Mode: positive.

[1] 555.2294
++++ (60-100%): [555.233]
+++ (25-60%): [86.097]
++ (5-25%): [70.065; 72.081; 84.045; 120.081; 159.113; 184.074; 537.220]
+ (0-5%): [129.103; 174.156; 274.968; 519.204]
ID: Precursor loses H2O to 537.220. Small ions: 159.113 C7H15N2O2+, 120.081 C8H10N+, 86.097 C5H12N+, 84.045 C4H6NO+, 72.081 C4H10N+, 70.065 C4H8N+. Ranked ion formulas (unconfirmed): C24H35N4O11+, score 0.44; C27H36N2NaO9+, score 0.24. RT 4.5 min.

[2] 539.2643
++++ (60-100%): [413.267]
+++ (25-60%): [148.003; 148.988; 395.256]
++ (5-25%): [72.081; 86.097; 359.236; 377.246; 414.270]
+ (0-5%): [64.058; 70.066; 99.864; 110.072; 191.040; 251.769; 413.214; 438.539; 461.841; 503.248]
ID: Small ions: 86.097 C5H12N+, 72.081 C4H10N+. RT 4.5 min.

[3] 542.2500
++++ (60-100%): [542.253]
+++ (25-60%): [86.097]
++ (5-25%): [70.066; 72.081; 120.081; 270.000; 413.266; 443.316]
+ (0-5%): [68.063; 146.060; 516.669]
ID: Small ions: 120.081 C8H10N+, 86.097 C5H12N+, 72.081 C4H10N+, 70.066 C4H8N+. Ranked ion formulas (unconfirmed): C28H36N3O8+, score 0.26. RT 4.5 min.

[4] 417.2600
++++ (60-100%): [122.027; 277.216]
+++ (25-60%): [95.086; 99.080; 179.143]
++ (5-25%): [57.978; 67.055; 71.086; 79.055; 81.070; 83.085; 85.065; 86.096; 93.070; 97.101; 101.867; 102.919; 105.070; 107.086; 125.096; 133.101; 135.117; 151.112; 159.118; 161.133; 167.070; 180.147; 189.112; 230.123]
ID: Small ions: 161.133 C12H17+, 159.118 C12H15+, 151.112 C10H15O+, 135.117 C10H15+, 133.101 C10H13+, 107.086 C8H11+, 105.070 C8H9+, 99.080 C6H11O+, 97.101 C7H13+, 95.086 C7H11+, 93.070 C7H9+, 86.096 C5H12N+, 83.085 C6H11+, 81.070 C6H9+, 79.055 C6H7+, 71.086 C5H11+, 67.055 C5H7+. RT 4.6 min.

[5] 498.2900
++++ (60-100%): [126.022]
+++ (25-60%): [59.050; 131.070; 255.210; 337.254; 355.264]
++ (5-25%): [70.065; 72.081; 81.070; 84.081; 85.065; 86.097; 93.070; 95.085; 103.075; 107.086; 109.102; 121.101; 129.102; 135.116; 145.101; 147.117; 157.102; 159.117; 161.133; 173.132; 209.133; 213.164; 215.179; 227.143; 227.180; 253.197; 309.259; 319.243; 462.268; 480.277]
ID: Ion formula probably C26H44NO6S+. Class: Steroids and steroid derivatives. RT 4.6 min.
Annotated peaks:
- 59.050 = C3H7O+
- 70.065 = C4H8N+
- 72.081 = C4H10N+
- 81.070 = C6H9+
- 84.081 = C5H10N+
- 85.065 = C5H9O+
- 86.097 = C5H12N+
- 93.070 = C7H9+
- 95.085 = C7H11+
- 103.075 = C5H11O2+
- 107.086 = C8H11+
- 109.102 = C8H13+
- 121.101 = C9H13+
- 126.022 = C2H8NO3S+
- 131.070 = C6H11O3+
- 135.116 = C10H15+
- 145.101 = C11H13+
- 147.117 = C11H15+
- 157.102 = C12H13+
- 159.117 = C12H15+
- 161.133 = C12H17+
- 173.132 = C13H17+
- 209.133 = C16H17+
- 213.164 = C16H21+
- 215.179 = C16H23+
- 227.143 = C16H19O+
- 227.180 = C17H23+
- 255.210 = C19H27+
- 309.259 = C23H33+
- 319.243 = C24H31+
- 337.254 = C24H33O+
- 355.264 = C24H35O2+
- 462.268 = C26H40NO4S+
- 480.277 = C26H42NO5S+

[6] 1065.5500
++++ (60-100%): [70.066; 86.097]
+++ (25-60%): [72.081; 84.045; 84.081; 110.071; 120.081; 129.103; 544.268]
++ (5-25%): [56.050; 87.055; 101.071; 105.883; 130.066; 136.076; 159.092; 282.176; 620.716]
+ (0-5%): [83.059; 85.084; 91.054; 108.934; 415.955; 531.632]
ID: Small ions: 159.092 C10H11N2+, 136.076 C8H10NO+, 120.081 C8H10N+, 110.071 C5H8N3+, 101.071 C4H9N2O+, 87.055 C3H7N2O+, 86.097 C5H12N+, 84.081 C5H10N+, 84.045 C4H6NO+, 72.081 C4H10N+, 70.066 C4H8N+, 56.050 C3H6N+. RT 4.7 min.

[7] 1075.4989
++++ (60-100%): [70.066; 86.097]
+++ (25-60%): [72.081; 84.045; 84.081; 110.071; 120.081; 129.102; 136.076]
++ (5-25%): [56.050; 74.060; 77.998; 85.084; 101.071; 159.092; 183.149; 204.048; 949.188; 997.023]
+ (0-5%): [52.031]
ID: Small ions: 159.092 C10H11N2+, 136.076 C8H10NO+, 120.081 C8H10N+, 110.071 C5H8N3+, 101.071 C4H9N2O+, 86.097 C5H12N+, 84.081 C5H10N+, 84.045 C4H6NO+, 74.060 C3H8NO+, 72.081 C4H10N+, 70.066 C4H8N+, 56.050 C3H6N+. RT 4.7 min.

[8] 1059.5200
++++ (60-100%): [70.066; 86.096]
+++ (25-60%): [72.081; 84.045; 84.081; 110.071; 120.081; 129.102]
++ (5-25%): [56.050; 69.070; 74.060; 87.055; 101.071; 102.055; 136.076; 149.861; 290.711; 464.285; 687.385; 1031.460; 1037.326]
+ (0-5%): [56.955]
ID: Small ions: 136.076 C8H10NO+, 120.081 C8H10N+, 110.071 C5H8N3+, 102.055 C4H8NO2+, 101.071 C4H9N2O+, 87.055 C3H7N2O+, 86.096 C5H12N+, 84.081 C5H10N+, 84.045 C4H6NO+, 74.060 C3H8NO+, 72.081 C4H10N+, 70.066 C4H8N+, 69.070 C5H9+, 56.050 C3H6N+. RT 4.7 min.

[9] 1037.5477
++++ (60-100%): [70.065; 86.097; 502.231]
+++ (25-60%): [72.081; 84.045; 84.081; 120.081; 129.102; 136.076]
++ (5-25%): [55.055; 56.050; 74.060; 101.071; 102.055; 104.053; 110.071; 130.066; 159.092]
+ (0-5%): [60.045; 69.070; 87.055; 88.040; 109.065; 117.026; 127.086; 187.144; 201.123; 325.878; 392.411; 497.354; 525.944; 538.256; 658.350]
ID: Small ions: 159.092 C10H11N2+, 136.076 C8H10NO+, 130.066 C9H8N+, 120.081 C8H10N+, 110.071 C5H8N3+, 102.055 C4H8NO2+, 101.071 C4H9N2O+, 86.097 C5H12N+, 84.081 C5H10N+, 84.045 C4H6NO+, 74.060 C3H8NO+, 72.081 C4H10N+, 70.065 C4H8N+, 56.050 C3H6N+, 55.055 C4H7+. RT 4.7 min.

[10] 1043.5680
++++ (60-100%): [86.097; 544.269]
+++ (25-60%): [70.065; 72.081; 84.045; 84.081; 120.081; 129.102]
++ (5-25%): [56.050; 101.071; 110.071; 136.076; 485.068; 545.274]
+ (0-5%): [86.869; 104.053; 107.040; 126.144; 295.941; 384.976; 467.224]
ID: Small ions: 136.076 C8H10NO+, 120.081 C8H10N+, 110.071 C5H8N3+, 101.071 C4H9N2O+, 86.097 C5H12N+, 84.081 C5H10N+, 84.045 C4H6NO+, 72.081 C4H10N+, 70.065 C4H8N+, 56.050 C3H6N+. RT 4.7 min.

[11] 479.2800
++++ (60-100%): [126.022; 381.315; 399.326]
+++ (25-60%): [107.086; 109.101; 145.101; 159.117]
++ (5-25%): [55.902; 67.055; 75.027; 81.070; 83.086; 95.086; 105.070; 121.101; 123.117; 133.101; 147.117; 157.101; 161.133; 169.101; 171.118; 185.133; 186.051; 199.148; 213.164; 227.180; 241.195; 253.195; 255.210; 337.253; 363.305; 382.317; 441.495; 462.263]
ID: Likely formula C27H46O7S ([M+H-2H2O]+, ion C27H43O5S+). Class: Steroids and steroid derivatives. RT 4.8 min.
Annotated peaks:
- 67.055 = C5H7+
- 75.027 = C3H7S+
- 81.070 = C6H9+
- 83.086 = C6H11+
- 95.086 = C7H11+
- 105.070 = C8H9+
- 107.086 = C8H11+
- 109.101 = C8H13+
- 121.101 = C9H13+
- 123.117 = C9H15+
- 133.101 = C10H13+
- 145.101 = C11H13+
- 147.117 = C11H15+
- 157.101 = C12H13+
- 159.117 = C12H15+
- 161.133 = C12H17+
- 169.101 = C13H13+
- 185.133 = C14H17+
- 199.148 = C15H19+
- 213.164 = C16H21+
- 227.180 = C17H23+
- 241.195 = C18H25+
- 253.195 = C19H25+
- 255.210 = C19H27+
- 337.253 = C24H33O+
- 381.315 = C27H41O+
- 399.326 = C27H43O2+

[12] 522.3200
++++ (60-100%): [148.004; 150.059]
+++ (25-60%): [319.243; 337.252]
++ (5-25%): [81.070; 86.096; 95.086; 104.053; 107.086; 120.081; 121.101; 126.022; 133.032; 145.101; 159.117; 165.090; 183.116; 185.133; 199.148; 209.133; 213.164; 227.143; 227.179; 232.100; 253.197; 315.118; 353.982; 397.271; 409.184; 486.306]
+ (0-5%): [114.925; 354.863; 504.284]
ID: Small ions: 159.117 C12H15+, 120.081 C8H10N+, 107.086 C8H11+, 95.086 C7H11+, 86.096 C5H12N+, 81.070 C6H9+. RT 5.0 min.

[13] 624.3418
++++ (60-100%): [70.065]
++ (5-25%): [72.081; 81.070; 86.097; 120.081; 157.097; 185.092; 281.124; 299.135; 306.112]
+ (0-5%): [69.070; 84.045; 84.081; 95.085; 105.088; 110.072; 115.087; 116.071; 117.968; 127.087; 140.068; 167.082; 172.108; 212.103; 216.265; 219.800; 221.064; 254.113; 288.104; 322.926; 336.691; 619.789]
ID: Small ions: 157.097 C7H13N2O2+, 120.081 C8H10N+, 86.097 C5H12N+, 81.070 C6H9+, 72.081 C4H10N+, 70.065 C4H8N+. RT 5.1 min.

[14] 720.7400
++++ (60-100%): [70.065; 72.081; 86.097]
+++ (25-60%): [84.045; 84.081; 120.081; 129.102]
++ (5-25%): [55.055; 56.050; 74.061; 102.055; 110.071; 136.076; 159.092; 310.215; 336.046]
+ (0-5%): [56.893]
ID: Small ions: 120.081 C8H10N+, 86.097 C5H12N+, 84.081 C5H10N+, 72.081 C4H10N+, 70.065 C4H8N+, 56.050 C3H6N+, 55.055 C4H7+. Ranked ion formulas (unconfirmed): C51H94N+, score 0.52. RT 5.1 min.

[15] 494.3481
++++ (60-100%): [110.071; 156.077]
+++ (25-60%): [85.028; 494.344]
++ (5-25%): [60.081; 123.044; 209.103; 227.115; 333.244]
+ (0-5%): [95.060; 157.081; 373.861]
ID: The ion is C28H48NO6+. A better scan would help confirm this. RT 5.2 min.

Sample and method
Organism: Mus musculus
Mass spectrometer: Q Exactive
Study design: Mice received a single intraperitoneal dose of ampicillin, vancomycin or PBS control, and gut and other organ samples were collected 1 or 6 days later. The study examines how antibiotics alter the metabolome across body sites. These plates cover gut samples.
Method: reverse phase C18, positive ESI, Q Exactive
Extract: methanol-water (1:1)
Material: jejunum
Dataset: ABX 3D Mouse Plates 1-16
Accession: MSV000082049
